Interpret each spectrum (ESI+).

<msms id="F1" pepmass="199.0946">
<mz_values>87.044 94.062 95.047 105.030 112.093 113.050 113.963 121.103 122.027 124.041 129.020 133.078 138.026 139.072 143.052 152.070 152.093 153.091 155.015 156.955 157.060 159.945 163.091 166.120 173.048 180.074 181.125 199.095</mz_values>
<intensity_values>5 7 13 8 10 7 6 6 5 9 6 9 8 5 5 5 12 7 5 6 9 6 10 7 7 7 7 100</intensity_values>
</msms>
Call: The ion is C8H16NaO4+. This ion alone may not settle the call. tR 2.5 min.

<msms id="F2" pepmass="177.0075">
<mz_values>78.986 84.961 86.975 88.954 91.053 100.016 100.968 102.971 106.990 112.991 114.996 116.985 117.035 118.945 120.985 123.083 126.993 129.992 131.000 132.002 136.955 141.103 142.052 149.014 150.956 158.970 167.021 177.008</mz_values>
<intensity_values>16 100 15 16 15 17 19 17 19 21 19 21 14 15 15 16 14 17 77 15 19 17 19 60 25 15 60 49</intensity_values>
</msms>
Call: Losses from the precursor: C2H4O2 to 116.985, CH2O2 + H2O to 112.991. tR 1.9 min.

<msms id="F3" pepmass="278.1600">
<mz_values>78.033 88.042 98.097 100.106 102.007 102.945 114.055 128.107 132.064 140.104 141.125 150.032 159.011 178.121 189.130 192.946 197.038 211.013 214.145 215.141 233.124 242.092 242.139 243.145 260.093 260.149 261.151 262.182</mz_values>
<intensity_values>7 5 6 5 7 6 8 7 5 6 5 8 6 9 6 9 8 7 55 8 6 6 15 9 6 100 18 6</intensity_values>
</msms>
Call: Tentative composition C12H24NO6+. tR 1.7 min.
Annotated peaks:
- 260.149 C12H22NO5+ (H2O lost)
- 242.139 C12H20NO4+ (2 H2O lost)
- 214.145 C11H20NO3+ (CH2O2 + H2O lost)
- 178.121 C11H16NO+
- 128.107 C7H14NO+
- 114.055 C5H8NO2+
- 98.097 C6H12N+
- 78.033 C5H4N+

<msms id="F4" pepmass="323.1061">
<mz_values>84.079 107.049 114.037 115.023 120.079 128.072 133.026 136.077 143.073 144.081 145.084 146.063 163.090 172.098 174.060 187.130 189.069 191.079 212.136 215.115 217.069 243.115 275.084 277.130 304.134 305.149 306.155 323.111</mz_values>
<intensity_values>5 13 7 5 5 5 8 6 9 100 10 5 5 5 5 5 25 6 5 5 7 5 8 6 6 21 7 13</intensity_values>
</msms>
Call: C15H19N2O4S+; most likely C15H18N2O4S as [M+H]+. No structure assigned. This scan alone may not settle the call. tR 2.6 min.
Annotated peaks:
- 275.084 C14H15N2O2S+ (CH4O2 lost)
- 217.069 C13H13OS+
- 189.069 C7H13N2O2S+
- 146.063 C6H12NOS+
- 144.081 C10H10N+
- 114.037 C5H8NS+
- 107.049 C7H7O+

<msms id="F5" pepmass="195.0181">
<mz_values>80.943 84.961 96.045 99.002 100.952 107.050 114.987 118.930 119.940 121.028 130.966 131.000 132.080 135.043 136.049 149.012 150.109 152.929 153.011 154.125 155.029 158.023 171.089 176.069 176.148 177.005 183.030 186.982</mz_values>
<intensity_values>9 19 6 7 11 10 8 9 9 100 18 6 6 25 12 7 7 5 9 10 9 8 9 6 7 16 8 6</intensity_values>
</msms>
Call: Formula candidates: C7H9NaO3P+ 0.10. tR 2.1 min.

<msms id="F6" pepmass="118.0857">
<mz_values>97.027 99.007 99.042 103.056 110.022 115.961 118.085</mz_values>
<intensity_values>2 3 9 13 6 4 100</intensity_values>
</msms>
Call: Tentative composition C5H12NO2+. This scan alone may not settle the call. tR 0.9 min.

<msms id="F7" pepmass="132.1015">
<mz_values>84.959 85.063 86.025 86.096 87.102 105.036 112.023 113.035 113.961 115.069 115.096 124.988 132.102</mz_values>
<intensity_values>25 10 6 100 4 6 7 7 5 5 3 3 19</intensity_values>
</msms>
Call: Tentatively Leucine, CC(C)CC(N)C(=O)O or a related isomer (C6H13NO2, [M+H]+). Class: Carboxylic acids and derivatives. This scan alone may not settle the call. tR 1.9 min.
Annotated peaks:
- 132.102 precursor
- 86.096 C5H12N+ (CH2O2 lost)
Structure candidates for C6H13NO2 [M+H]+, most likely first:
- Leucine, CC(C)CC(N)C(=O)O 57%
- Isoleucine, CCC(C)C(N)C(=O)O 5%
- other 38%

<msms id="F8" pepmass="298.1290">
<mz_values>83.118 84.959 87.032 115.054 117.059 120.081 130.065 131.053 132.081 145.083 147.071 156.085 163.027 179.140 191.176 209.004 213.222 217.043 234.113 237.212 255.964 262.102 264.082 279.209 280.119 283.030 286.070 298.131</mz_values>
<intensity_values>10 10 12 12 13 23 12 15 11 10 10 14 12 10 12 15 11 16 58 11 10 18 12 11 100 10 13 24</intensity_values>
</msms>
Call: Tentative composition C14H20NO6+. tR 1.5 min.
Annotated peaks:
- 298.131 precursor
- 280.119 C14H18NO5+ (H2O lost)
- 234.113 C13H16NO3+ (CH2O2 + H2O lost)
- 132.081 C9H10N+
- 130.065 C9H8N+
- 120.081 C8H10N+
- 115.054 C9H7+

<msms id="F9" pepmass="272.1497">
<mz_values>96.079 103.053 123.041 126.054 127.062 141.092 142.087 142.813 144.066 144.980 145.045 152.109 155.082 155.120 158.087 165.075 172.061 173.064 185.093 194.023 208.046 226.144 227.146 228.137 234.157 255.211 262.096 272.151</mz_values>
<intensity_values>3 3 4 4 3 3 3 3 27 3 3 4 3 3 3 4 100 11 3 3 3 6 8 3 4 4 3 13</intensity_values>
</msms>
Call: Tentative composition C13H22NO5+. tR 2.6 min.
Annotated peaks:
- 272.151 precursor
- 226.144 C12H20NO3+ (CH2O2 lost)
- 172.061 C7H10NO4+
- 165.075 C6H13O5+
- 144.066 C6H10NO3+

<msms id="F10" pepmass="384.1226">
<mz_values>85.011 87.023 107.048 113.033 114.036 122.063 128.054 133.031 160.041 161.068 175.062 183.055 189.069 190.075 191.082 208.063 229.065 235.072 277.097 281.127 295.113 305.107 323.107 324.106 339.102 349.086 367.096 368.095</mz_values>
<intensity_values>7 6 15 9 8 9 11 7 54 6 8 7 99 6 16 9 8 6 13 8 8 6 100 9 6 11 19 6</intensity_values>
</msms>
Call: Tentative composition C16H22N3O6S+. tR 1.0 min.
Annotated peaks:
- 367.096 C16H19N2O6S+ (NH3 lost)
- 349.086 C16H17N2O5S+ (H2O + NH3 lost)
- 323.107 C15H19N2O4S+ (CH3NO2 lost)
- 235.072 C11H11N2O4+
- 229.065 C9H13N2O3S+
- 208.063 C7H14NO4S+
- 191.082 C10H11N2O2+
- 183.055 C11H7N2O+
- 133.031 C5H9O2S+
- 128.054 C6H10NS+
- 122.063 C4H12NOS+
- 114.036 C5H8NS+
- 107.048 C7H7O+
- 85.011 C4H5S+

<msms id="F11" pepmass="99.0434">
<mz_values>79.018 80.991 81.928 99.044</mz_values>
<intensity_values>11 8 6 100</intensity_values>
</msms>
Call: The ion is C5H7O2+. This scan alone may not settle the call. tR 0.9 min.

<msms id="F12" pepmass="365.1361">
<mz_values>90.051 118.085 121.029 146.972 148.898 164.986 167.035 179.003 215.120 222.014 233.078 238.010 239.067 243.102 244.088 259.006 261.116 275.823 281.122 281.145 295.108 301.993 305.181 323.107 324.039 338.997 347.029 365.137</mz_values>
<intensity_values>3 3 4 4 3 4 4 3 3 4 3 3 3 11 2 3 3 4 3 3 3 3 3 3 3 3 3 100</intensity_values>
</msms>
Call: The ion is C20H22NaO5+. This ion alone may not settle the call. tR 1.8 min.

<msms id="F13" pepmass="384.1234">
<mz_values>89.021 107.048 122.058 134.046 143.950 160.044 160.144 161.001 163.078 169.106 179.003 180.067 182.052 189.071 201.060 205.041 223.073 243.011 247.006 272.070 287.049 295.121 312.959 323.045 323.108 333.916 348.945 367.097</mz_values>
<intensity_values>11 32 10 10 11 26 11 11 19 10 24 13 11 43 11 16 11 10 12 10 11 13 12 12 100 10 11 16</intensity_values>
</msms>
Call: Tentative composition C16H22N3O6S+. This scan alone may not settle the call. tR 1.8 min.

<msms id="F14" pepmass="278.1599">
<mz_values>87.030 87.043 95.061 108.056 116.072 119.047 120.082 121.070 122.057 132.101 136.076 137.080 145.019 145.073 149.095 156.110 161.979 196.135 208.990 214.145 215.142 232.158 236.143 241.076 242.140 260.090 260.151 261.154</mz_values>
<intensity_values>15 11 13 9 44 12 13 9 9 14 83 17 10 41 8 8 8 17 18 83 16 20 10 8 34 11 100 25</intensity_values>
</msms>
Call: The ion is C12H24NO6+. This scan alone may not settle the call. tR 2.5 min.

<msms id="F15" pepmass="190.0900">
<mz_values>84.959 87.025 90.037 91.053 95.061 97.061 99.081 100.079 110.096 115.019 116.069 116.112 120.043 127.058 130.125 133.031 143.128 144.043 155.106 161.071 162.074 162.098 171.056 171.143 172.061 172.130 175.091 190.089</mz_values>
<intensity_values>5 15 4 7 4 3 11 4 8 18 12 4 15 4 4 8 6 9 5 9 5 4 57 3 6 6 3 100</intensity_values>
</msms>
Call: Tentative composition C8H16NO2S+. This scan alone may not settle the call. tR 2.7 min.

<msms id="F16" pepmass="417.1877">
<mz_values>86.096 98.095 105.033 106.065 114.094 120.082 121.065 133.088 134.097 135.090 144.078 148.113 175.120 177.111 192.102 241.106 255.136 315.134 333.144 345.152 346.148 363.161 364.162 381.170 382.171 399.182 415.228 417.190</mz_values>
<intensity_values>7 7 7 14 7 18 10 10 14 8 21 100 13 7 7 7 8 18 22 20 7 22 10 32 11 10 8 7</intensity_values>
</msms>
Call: By mass alone: 148.113 C10H14N+, 134.097 C9H12N+, 121.065 C8H9O+, 106.065 C7H8N+, 86.096 C5H12N+. tR 2.5 min.

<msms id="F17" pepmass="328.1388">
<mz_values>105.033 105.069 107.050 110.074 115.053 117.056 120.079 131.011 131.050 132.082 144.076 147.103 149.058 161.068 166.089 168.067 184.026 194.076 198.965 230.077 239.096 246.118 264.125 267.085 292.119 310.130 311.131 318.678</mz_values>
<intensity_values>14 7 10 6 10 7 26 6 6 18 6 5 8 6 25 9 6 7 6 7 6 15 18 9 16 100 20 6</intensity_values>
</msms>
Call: The ion is C15H22NO7+. This scan alone may not settle the call. tR 1.2 min.

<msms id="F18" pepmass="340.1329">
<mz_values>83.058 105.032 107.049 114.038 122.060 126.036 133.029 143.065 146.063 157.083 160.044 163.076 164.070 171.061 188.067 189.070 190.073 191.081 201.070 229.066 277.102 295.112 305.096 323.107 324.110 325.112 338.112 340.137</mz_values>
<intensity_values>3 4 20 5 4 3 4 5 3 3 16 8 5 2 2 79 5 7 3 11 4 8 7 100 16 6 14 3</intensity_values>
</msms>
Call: [M+H]+ of C15H21N3O4S, probably CC1(C)SC(CNC(=O)C(N)c2ccc(O)cc2)NC1C(=O)O. Class: Carboxylic acids and derivatives. tR 2.5 min.
Annotated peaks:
- 323.107 C15H19N2O4S+ (NH3 lost)
- 305.096 C15H17N2O3S+ (H2O + NH3 lost)
- 295.112 C14H19N2O3S+ (CH3NO lost)
- 229.066 C12H11N3S+•
- 191.081 C10H11N2O2+
- 164.070 C9H10NO2+
- 163.076 C10H11O2+
- 133.029 C8H5O2+
- 114.038 C5H8NS+
- 107.049 C7H7O+
Structure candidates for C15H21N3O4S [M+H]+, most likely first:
- CC1(C)SC(CNC(=O)C(N)c2ccc(O)cc2)NC1C(=O)O 71%
- other 29%

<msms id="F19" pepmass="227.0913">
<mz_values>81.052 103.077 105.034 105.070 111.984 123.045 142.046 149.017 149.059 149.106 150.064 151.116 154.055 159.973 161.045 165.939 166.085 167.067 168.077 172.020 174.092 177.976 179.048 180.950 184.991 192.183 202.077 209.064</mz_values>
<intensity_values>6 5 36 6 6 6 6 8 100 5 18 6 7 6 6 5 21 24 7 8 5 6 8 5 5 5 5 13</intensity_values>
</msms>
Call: C11H15O5+; most likely C11H14O5 as [M+H]+. No structure assigned. tR 1.0 min.
Annotated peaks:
- 161.045 C6H9O5+ (C5H6 lost)
- 149.059 C9H9O2+ (C2H6O3 lost)
- 123.045 C7H7O2+
- 105.070 C8H9+
- 105.034 C7H5O+

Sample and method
Source: Homo sapiens
Acquired on: maXis
Treatment: antibiotic use within <1 week
Material: stool
Clinical group: vaginal birth
Extract: 90% EtOH
Study: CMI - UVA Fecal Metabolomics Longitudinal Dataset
